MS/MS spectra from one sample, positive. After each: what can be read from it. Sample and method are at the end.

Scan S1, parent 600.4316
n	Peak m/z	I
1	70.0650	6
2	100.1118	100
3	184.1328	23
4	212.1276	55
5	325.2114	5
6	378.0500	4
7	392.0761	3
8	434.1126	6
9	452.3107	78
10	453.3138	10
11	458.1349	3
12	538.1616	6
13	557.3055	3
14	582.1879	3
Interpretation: C30H58N5O7+; most likely C30H54N4O7 as [M+NH4]+. No structure assigned. Likely class: Carboxylic acids and derivatives. Confidence 0.89. Retention 4.8 min.
Fragment ions: 70.0650 C4H8N+; 100.1118 C6H14N+; 184.1328 C10H18NO2+; 212.1276 C11H18NO3+; 325.2114 C17H29N2O4+; 452.3107 C24H42N3O5+ loss of C6H16N2O2

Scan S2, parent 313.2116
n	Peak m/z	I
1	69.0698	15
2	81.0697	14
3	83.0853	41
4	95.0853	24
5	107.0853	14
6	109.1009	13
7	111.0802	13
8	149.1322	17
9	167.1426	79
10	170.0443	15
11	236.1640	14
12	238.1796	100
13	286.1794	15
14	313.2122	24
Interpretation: Mass differences fit C2H5NO2 to 238.1796. Formula candidates: C16H29N2O4+ (score 0.56, explains 92%). If right, neutral C16H28N2O4, [M+H]+. Assuming C16H29N2O4+: assigned ions: 238.1796 C14H24NO2+, 236.1640 C14H22NO2+, 170.0443 C7H8NO4+, 167.1426 C11H19O+, 149.1322 C11H17+, 111.0802 C7H11O+, 109.1009 C8H13+, 107.0853 C8H11+, 95.0853 C7H11+, 83.0853 C6H11+, 81.0697 C6H9+, 69.0698 C5H9+. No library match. Retention 4.9 min.

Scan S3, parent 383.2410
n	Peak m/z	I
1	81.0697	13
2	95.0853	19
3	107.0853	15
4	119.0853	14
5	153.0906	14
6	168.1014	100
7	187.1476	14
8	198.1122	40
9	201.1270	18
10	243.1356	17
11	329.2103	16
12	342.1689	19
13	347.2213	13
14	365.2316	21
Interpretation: C21H35O6+; most likely C21H34O6 as [M+H]+. No structure assigned. This scan alone may not settle the call. Confidence 0.84. Retention 4.9 min.
Fragment ions: 81.0697 C6H9+; 95.0853 C7H11+; 107.0853 C8H11+; 119.0853 C9H11+; 153.0906 C9H13O2+; 187.1476 C14H19+ loss of C7H16O6; 201.1270 C14H17O+ loss of C7H18O5; 329.2103 C21H29O3+ loss of 3 H2O; 347.2213 C21H31O4+ loss of 2 H2O; 365.2316 C21H33O5+ loss of H2O

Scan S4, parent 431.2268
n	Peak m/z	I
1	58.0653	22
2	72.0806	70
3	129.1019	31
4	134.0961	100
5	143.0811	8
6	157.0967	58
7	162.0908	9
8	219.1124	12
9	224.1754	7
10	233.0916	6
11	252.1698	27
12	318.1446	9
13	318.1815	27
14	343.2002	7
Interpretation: Ion formula probably C22H31N4O5+. Confidence 0.63. Retention 4.9 min.
Fragment ions: 58.0653 C3H8N+; 72.0806 C4H10N+; 129.1019 C6H13N2O+; 134.0961 C9H12N+; 143.0811 C6H11N2O2+; 157.0967 C7H13N2O2+; 162.0908 C10H12NO+; 219.1124 C12H15N2O2+; 224.1754 C12H22N3O+; 233.0916 C12H13N2O3+ loss of C10H18N2O2; 252.1698 C13H22N3O2+ loss of C9H9NO3; 318.1446 C16H20N3O4+ loss of C6H11NO; 343.2002 C20H27N2O3+ loss of C2H4N2O2

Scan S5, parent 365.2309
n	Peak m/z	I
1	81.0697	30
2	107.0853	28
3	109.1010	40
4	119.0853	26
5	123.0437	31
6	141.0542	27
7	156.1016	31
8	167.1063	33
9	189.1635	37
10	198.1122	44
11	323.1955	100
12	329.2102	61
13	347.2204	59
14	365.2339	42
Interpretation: C21H33O5+; most likely C21H32O5 as [M+H]+. No structure assigned. Confidence 0.91. Retention 4.9 min.
Fragment ions: 81.0697 C6H9+; 107.0853 C8H11+; 109.1010 C8H13+; 119.0853 C9H11+; 123.0437 C7H7O2+; 141.0542 C7H9O3+; 167.1063 C10H15O2+ loss of C11H18O3; 189.1635 C14H21+ loss of C7H12O5; 329.2102 C21H29O3+ loss of 2 H2O; 347.2204 C21H31O4+ loss of H2O; 365.2339 precursor

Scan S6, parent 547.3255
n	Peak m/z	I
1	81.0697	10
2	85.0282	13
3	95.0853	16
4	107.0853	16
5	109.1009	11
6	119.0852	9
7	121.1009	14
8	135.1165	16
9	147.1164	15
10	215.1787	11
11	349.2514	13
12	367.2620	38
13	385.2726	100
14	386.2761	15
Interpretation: C31H47O8+; most likely C31H46O8 as [M+H]+. No structure assigned. Confidence 0.85. Retention 4.9 min.
Fragment ions: 81.0697 C6H9+; 85.0282 C4H5O2+; 95.0853 C7H11+; 107.0853 C8H11+; 109.1009 C8H13+; 119.0852 C9H11+; 121.1009 C9H13+; 135.1165 C10H15+; 147.1164 C11H15+; 215.1787 C16H23+; 349.2514 C25H33O+ loss of C6H14O7; 367.2620 C25H35O2+ loss of C6H12O6; 385.2726 C25H37O3+ loss of C6H10O5

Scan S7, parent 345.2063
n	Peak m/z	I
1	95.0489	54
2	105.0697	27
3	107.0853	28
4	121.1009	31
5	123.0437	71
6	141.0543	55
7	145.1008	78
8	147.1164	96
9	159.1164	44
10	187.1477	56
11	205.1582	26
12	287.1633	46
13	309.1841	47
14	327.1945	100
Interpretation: Formula candidates: C21H29O4+ (score 0.87, explains 100%). Assuming C21H29O4+: fragments: 327.1945 C21H27O3+, 309.1841 C21H25O2+, 287.1633 C18H23O3+, 205.1582 C14H21O+, 187.1477 C14H19+, 159.1164 C12H15+, 147.1164 C11H15+, 145.1008 C11H13+, 141.0543 C7H9O3+, 123.0437 C7H7O2+, 121.1009 C9H13+, 107.0853 C8H11+, 105.0697 C8H9+, 95.0489 C6H7O+. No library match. Retention 4.9 min.

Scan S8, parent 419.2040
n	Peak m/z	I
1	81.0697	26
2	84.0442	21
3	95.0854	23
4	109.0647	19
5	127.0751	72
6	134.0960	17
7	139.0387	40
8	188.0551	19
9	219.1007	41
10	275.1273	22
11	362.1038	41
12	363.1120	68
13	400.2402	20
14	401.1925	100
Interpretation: C21H32NaO7+; most likely C21H32O7 as [M+Na]+. No structure assigned. This scan alone may not settle the call. Confidence 0.87. Retention 4.9 min.
Fragment ions: 81.0697 C6H9+; 95.0854 C7H11+; 109.0647 C7H9O+; 127.0751 C7H11O2+; 139.0387 C7H7O3+; 219.1007 C13H15O3+; 275.1273 C16H19O4+ loss of C5H13NaO3; 401.1925 C21H30NaO6+ loss of H2O

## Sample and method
Acquired on: Q Exactive
Study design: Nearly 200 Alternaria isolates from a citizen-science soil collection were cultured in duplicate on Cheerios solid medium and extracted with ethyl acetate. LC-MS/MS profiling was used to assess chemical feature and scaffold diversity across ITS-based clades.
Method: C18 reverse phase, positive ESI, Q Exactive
Run type: pooled QC
Project: Chemical and Genetic Fungal Diversity
Repository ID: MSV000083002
